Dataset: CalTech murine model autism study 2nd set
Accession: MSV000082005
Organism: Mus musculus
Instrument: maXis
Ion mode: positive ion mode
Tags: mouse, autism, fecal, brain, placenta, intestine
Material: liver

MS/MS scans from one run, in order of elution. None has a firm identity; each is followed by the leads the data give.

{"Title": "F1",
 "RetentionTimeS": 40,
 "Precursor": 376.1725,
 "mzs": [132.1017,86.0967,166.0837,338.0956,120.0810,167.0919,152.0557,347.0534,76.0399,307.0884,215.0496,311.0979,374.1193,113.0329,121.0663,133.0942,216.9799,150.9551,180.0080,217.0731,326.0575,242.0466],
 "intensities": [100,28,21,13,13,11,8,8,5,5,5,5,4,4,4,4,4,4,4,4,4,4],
 "ann": ["C6H14NO2+","C5H12N+","","","C8H10N+","C6H15O5+","C4H10NO5+","","C2H6NO2+","","","","","","C8H9O+","","","","","","",""]}
Call: Ion formula probably C20H26NO6+. This scan alone may not settle the call.
Possible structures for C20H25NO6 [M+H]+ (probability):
- 0.08 CCCCC(NC(=O)C(C)Oc1ccc2c(CC)cc(=O)oc2c1)C(=O)O
- 0.08 CCCCC(NC(=O)C(C)Oc1ccc2c(C)c(C)c(=O)oc2c1)C(=O)O
- 0.07 CCC(C)C(NC(=O)C(C)Oc1ccc2c(C)c(C)c(=O)oc2c1)C(=O)O
- 0.05 Cc1c(C)c2ccc(OC(C)C(=O)NC(CC(C)C)C(=O)O)cc2oc1=O
- 0.03 CCc1cc(=O)oc2cc(OC(C)C(=O)NC(CC(C)C)C(=O)O)ccc12
- 0.69 not listed

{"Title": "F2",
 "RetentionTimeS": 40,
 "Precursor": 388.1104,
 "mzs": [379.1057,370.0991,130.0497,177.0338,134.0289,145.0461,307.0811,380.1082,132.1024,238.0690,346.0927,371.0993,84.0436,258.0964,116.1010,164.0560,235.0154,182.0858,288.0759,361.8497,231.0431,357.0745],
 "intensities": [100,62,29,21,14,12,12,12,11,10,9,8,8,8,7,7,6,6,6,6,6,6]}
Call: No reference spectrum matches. No formula scored well. Mass differences fit H2O to 370.0991.

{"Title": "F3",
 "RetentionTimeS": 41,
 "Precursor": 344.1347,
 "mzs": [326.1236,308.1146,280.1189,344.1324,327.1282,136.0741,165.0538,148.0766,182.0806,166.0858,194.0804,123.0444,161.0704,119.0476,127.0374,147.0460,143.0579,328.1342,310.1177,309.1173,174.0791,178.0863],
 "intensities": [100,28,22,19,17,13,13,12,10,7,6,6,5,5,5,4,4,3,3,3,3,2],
 "ann": ["C15H20NO7+ loss of H2O","C15H18NO6+ loss of 2 H2O","C14H18NO5+ loss of CH2O2 + H2O","C15H22NO8+ precursor","","","","C9H10NO+","C9H12NO3+","C9H12NO2+","C10H12NO3+","C7H7O2+","","","","","","","","","",""]}
Call: [M+H]+ of C15H21NO8; probably N-Fructosyl tyrosine, O=C(O)C(Cc1ccc(O)cc1)NCC1(O)OC(CO)C(O)C1O or a near isomer.
Possible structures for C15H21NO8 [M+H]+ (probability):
- 0.18 N-(1-deoxy-fructopyranos-1-yl)-tyrosine betaine, O=C(O)C(Cc1ccc(O)cc1)NCC1(O)OCC(O)C(O)C1O
- 0.17 N-Fructosyl tyrosine, O=C(O)C(Cc1ccc(O)cc1)NCC1(O)OC(CO)C(O)C1O
- 0.03 O=C(O)C(Cc1ccc(O)cc1)NCC(=O)C(O)C(O)C(O)CO
- 0.62 not listed

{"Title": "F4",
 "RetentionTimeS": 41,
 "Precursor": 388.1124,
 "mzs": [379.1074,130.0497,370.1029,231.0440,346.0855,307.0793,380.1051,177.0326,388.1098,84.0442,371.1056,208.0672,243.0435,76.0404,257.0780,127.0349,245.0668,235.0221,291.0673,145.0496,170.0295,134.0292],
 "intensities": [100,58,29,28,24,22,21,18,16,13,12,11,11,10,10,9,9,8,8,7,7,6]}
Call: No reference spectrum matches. No formula scored well. Mass differences fit H2O to 370.1029. Small ions: 76.0404 C2H6NO2+.

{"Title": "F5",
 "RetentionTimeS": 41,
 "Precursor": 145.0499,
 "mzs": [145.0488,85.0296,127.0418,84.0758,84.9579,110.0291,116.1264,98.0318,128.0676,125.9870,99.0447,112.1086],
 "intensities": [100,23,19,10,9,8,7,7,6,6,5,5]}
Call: Composition C6H9O4+; not identified further.

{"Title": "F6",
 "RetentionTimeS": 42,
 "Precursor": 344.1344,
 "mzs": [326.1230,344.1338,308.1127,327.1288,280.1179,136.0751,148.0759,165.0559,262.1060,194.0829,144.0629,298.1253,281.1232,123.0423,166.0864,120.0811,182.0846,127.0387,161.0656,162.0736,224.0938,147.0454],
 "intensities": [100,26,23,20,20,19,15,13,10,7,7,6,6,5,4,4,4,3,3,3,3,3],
 "ann": ["C15H20NO7+ loss of H2O","C15H22NO8+ precursor","C15H18NO6+ loss of 2 H2O","","C14H18NO5+ loss of CH2O2 + H2O","C8H10NO+","C9H10NO+","C9H9O3+","","C10H12NO3+","","","","","C9H12NO2+","","","","","","",""]}
Call: [M+H]+ of C15H21NO8; a weak lead is N-(1-deoxy-fructopyranos-1-yl)-tyrosine betaine, O=C(O)C(Cc1ccc(O)cc1)NCC1(O)OCC(O)C(O)C1O or something close to it.
Possible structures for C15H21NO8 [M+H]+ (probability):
- 0.24 N-(1-deoxy-fructopyranos-1-yl)-tyrosine betaine, O=C(O)C(Cc1ccc(O)cc1)NCC1(O)OCC(O)C(O)C1O
- 0.17 N-Fructosyl tyrosine, O=C(O)C(Cc1ccc(O)cc1)NCC1(O)OC(CO)C(O)C1O
- 0.59 not listed

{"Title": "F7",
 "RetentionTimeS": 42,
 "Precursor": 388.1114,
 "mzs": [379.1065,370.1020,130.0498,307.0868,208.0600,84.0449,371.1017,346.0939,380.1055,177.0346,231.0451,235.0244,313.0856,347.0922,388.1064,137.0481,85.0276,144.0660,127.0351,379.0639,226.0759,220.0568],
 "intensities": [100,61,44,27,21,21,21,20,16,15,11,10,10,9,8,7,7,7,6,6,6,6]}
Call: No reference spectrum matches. No formula scored well. Mass differences fit H2O to 370.1020. Small ions: 144.0660 C6H10NO3+, 84.0449 C4H6NO+. Often a marker: 84.0449 (glutamate or glutamine fragment); isomers are possible.

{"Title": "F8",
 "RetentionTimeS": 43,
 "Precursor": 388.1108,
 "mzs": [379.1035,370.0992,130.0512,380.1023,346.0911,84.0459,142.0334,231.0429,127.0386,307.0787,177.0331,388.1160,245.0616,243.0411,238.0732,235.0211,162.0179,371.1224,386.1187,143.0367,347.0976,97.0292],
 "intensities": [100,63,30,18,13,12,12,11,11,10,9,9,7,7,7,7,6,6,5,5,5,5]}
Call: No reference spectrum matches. No formula scored well. Mass differences fit H2O to 370.0992. Small ions: 84.0459 C4H6NO+.

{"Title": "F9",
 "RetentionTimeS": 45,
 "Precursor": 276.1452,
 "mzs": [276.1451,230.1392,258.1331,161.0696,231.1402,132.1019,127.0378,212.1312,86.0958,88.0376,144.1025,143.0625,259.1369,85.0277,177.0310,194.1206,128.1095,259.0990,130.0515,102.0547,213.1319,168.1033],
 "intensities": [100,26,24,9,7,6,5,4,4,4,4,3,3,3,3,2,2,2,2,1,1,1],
 "ann": ["C12H22NO6+ precursor","C11H20NO4+ loss of CH2O2","C12H20NO5+ loss of H2O","","","C6H14NO2+","","","C5H12N+","","C7H14NO2+","","","C4H5O2+","","","","","C5H8NO3+","C4H8NO2+","","C9H14NO2+"]}
Call: Composition C12H22NO6+; not identified further. This scan alone may not settle the call.

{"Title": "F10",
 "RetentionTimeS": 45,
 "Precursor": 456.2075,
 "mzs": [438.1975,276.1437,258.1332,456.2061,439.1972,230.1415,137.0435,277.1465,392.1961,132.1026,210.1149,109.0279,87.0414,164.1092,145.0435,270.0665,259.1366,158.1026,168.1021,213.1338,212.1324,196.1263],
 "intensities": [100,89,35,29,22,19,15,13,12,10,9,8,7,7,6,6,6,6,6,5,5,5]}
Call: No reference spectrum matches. No formula scored well. Mass differences fit H2O to 438.1975, C6H12O6 to 276.1437, C12H20O10 to 132.1026.

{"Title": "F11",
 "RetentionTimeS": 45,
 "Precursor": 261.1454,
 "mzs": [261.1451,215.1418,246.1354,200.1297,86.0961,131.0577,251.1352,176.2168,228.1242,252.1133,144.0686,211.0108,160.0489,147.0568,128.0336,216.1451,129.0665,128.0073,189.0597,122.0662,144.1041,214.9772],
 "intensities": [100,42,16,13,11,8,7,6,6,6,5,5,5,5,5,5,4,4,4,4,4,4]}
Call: Ion formula probably C11H21N2O5+. This scan alone may not settle the call.

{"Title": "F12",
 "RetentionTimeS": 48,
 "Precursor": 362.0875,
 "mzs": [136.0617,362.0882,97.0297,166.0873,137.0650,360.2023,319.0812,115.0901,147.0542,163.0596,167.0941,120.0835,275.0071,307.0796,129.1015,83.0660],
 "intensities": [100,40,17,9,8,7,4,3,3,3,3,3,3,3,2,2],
 "ann": ["","C11H17N5O7P+ precursor","C5H5O2+","C9H12NO2+","","","","","","","","","","","",""]}
Call: Likely formula C11H16N5O7P ([M+H]+, ion C11H17N5O7P+).
Possible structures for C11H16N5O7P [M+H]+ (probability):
- 0.16 COP(=O)(O)OCC1OC(n2cnc3c(N)ncnc32)C(O)C1O
- 0.84 not listed

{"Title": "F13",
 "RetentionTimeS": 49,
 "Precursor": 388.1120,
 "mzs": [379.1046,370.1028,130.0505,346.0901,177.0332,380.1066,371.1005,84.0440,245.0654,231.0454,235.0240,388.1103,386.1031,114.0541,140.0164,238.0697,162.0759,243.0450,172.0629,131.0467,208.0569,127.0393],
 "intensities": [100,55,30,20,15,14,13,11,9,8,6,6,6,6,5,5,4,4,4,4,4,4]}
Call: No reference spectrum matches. No formula scored well. Mass differences fit H2O to 370.1028. Small ions: 130.0505 C5H8NO3+.

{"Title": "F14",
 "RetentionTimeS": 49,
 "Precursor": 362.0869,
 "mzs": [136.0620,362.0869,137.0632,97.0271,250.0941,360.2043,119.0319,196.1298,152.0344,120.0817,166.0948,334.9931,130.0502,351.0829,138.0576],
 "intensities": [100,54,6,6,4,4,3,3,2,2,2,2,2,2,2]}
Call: Likely formula C11H16N5O7P ([M+H]+, ion C11H17N5O7P+).
Possible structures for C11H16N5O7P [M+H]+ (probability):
- 0.16 COP(=O)(O)OCC1OC(n2cnc3c(N)ncnc32)C(O)C1O
- 0.84 not listed

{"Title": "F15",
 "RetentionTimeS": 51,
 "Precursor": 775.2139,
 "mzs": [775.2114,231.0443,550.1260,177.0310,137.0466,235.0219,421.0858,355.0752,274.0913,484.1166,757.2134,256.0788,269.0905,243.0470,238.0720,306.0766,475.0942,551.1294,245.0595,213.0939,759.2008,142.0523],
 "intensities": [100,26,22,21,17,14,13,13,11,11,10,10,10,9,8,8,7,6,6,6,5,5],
 "ann": ["C26H43N6O17S2+ precursor","","","C8H5N2O3+","","","","","","","","","","","","","","","","","C26H41N5O17S2+•","C9H6N2+•"]}
Call: Ion formula probably C26H43N6O17S2+.
Possible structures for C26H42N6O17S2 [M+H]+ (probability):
- 0.17 NC(CCC(=O)NC(CSSCC(NC(=O)CCC(NCC(=O)C(O)C(O)C(O)CO)C(=O)O)C(=O)NCC(=O)O)C(=O)NCC(=O)O)C(=O)O (in silico)
- 0.83 not listed

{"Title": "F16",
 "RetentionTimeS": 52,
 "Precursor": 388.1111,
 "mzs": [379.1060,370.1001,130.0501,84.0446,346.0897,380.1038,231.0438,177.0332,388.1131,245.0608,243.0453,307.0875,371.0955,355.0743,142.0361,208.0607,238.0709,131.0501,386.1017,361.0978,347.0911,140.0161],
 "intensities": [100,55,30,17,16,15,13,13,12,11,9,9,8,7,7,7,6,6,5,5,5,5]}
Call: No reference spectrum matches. No formula scored well. Mass differences fit H2O to 370.1001. Small ions: 130.0501 C5H8NO3+, 84.0446 C4H6NO+. Often a marker: 84.0446 (glutamate or glutamine fragment); isomers are possible.

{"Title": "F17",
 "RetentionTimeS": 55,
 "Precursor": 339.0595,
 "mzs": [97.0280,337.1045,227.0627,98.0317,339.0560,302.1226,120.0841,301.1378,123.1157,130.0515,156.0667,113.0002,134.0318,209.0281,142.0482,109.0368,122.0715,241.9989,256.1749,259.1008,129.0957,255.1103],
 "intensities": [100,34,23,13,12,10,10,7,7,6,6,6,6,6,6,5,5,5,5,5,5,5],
 "ann": ["C5H5O2+","","","","C10H16N2O9P+ precursor","","","","","C5H8NO3+","C7H10NO3+","CH6O4P+","","","","","","","","","",""]}
Call: Ion formula probably C10H16N2O9P+.
Possible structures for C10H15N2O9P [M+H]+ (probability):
- 0.38 Cc1cn(C2OC(COP(=O)(O)O)C(O)C2O)c(=O)nc1O
- 0.05 Cc1cc(=O)[nH]c(=O)n1C1OC(COP(=O)(O)O)C(O)C1O
- 0.57 not listed

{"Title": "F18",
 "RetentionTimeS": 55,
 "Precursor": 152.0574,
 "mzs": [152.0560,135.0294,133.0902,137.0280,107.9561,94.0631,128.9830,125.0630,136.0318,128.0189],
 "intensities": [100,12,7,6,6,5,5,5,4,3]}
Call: Ion formula probably C5H6N5O+.

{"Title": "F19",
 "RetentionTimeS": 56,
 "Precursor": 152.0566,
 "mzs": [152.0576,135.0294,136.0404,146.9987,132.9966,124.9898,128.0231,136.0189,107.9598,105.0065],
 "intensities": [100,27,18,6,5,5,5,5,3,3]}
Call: Ion formula probably C5H6N5O+.

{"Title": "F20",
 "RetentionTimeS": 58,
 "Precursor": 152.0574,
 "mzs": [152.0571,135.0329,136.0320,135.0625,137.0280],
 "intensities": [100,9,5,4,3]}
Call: Ion formula probably C5H6N5O+.

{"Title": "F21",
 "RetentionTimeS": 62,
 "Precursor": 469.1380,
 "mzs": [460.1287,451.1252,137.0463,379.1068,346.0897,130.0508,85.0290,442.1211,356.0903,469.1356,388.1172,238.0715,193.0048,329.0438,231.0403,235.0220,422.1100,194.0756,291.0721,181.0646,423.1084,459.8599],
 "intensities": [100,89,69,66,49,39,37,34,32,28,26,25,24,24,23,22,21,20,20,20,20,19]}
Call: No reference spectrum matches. No formula scored well. Small ions: 130.0508 C5H8NO3+, 85.0290 C4H5O2+.

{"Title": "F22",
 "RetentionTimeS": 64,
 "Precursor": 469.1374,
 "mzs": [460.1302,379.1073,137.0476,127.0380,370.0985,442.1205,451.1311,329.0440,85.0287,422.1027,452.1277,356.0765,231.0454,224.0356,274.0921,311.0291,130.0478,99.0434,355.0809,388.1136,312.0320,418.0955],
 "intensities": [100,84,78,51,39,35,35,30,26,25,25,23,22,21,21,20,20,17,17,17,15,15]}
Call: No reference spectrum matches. No formula scored well. Small ions: 85.0287 C4H5O2+.
